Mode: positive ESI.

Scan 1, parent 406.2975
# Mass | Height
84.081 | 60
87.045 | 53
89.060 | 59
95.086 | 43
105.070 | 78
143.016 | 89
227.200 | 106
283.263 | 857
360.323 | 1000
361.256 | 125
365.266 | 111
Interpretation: Fragments with one fitting formula: 105.070 C8H9+, 89.060 C4H9O2+, 87.045 C4H7O2+, 84.081 C5H10N+. Ranked ion formulas (unconfirmed): C21H44NO4S+ 0.42. Elutes at 443 s.

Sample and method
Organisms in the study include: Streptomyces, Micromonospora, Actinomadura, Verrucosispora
MS platform: Q Exactive
Preparation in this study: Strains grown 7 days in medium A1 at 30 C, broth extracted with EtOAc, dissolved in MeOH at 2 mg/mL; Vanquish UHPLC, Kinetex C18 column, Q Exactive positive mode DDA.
Sample metadata: medium: medium A1; extract: ethyl acetate; time: 7 days; method: Q Exactive, C18, positive mode; strain: PTE-028; material: bacterial culture crude extract
Study: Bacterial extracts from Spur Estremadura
